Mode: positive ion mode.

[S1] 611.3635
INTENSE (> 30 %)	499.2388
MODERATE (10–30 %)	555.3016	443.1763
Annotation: Precursor loses C4H8 to 555.3016. Ion formula probably C40H52O3P+. Likely class: Benzene and substituted derivatives. tR 16.6 min.
Ranked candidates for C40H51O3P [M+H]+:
  CC(C)(C)c1ccc(OP(Oc2ccc(-c3ccccc3)cc2)Oc2ccc(C(C)(C)C)cc2C(C)(C)C)c(C(C)(C)C)c1 (in silico) (0.10)
  something else (0.90)

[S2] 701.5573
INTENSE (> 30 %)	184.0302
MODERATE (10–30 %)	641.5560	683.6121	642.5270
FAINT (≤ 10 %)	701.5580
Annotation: Probably SM 34:2;O2, C39H77N2O6P, as [M+H]+. This scan alone may not settle the call. tR 16.9 min.

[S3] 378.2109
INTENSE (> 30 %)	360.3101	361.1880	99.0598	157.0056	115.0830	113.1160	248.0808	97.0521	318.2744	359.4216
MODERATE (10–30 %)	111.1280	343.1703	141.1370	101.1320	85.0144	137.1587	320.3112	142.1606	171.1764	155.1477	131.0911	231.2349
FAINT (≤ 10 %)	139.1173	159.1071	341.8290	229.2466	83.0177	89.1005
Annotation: By mass alone: 101.1320 C7H17+. tR 17.0 min.

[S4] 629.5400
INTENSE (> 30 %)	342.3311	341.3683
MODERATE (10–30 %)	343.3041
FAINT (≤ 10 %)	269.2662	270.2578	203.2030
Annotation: Ion formula probably C41H71O4+. The selected precursor is its M+2 isotope peak. tR 17.1 min.

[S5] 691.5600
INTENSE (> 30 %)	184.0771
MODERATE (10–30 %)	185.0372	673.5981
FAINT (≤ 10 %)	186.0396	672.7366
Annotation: Reads as inorganic or metal-containing ion. This scan alone may not settle the call. tR 17.2 min.

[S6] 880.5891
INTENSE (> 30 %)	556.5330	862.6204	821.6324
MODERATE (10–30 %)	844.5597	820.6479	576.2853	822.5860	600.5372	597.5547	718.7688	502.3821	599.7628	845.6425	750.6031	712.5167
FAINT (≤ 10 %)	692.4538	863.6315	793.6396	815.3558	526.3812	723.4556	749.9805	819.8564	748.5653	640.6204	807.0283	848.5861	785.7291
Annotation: Ion formula probably C45H87NO13P+. This scan alone may not settle the call. tR 17.3 min.

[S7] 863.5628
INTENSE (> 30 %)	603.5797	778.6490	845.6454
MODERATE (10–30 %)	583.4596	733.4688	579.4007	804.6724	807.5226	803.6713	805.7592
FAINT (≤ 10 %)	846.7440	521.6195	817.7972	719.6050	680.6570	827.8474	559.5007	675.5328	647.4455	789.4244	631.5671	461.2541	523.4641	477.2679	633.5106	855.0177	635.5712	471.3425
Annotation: Ion formula probably C45H84O13P+. This scan alone may not settle the call. tR 17.3 min.

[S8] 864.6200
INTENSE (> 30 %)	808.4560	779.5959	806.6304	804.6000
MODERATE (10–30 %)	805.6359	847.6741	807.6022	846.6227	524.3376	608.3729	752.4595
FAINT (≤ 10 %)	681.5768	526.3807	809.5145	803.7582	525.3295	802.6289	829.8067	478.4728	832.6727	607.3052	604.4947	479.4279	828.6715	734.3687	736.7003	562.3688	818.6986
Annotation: Precursor loses C2H4O2 to 804.6000. Ion formula probably C46H90NO11S+. This scan alone may not settle the call. tR 17.5 min.

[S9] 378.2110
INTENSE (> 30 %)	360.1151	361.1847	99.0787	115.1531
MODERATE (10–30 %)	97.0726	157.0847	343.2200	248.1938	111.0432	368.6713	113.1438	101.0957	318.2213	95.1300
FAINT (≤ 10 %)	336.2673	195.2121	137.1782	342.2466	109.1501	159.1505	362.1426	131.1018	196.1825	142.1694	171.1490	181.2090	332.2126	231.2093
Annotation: Precursor loses NH3 to 361.1847. Ion formula probably C17H32NO8+. This scan alone may not settle the call. tR 17.5 min.

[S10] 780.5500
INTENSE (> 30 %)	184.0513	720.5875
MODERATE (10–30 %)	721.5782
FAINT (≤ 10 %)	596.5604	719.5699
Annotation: C44H79NO8P+; most likely C44H78NO8P as [M+H]+. No structure assigned. Likely class: Glycerophospholipids. tR 17.6 min.

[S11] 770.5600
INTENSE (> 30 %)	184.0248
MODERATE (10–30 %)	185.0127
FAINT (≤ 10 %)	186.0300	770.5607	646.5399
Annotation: Ion formula probably C43H79NO8P+. The selected precursor is its M+2 isotope peak. tR 17.8 min.

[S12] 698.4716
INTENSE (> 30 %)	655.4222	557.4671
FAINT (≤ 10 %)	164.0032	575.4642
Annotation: The ion is C36H70NNaO8P+. This scan alone may not settle the call. tR 18.1 min.

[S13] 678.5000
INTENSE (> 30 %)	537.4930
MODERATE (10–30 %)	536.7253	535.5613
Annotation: Reads as inorganic or metal-containing ion. This scan alone may not settle the call. tR 18.1 min.

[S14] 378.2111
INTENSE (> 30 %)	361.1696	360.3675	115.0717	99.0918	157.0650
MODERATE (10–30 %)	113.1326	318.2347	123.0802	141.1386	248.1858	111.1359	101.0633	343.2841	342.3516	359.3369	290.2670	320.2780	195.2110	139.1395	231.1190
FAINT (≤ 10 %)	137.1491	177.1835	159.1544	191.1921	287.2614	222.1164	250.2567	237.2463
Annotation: By mass alone: 141.1386 C8H17N2+, 123.0802 C8H11O+, 113.1326 C8H17+, 99.0918 C5H11N2+. tR 18.1 min.

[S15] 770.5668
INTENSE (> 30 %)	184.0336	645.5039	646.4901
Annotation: Ion formula probably C43H81NO8P+. tR 18.2 min.

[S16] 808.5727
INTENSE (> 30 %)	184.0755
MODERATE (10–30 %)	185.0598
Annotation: Probably PC 38:6, C46H80NO8P, as [M+H]+. The selected precursor is its M+2 isotope peak. tR 18.4 min.

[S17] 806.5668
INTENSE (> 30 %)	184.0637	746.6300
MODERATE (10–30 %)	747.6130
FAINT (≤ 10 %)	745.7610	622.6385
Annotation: Ion formula probably C46H81NO8P+. Likely class: Glycerophospholipids. tR 18.6 min.

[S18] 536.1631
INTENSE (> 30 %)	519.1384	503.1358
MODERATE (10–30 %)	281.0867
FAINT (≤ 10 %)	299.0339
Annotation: Reads as siloxane background ion. This scan alone may not settle the call. tR 18.7 min.

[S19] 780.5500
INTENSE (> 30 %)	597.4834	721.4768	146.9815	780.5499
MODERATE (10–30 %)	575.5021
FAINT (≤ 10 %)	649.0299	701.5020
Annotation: Precursor loses C3H9N to 721.4768. C42H80NNaO8P+; most likely C42H80NO8P as [M+Na]+. No structure assigned. Likely class: Glycerophospholipids. tR 19.0 min.

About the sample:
Organism or sample type: Homo sapiens
MS platform: LTQ Velos ETD
Material: blood plasma
Clinical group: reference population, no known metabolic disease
Method: LC-MS/MS lipidomics positive mode
Data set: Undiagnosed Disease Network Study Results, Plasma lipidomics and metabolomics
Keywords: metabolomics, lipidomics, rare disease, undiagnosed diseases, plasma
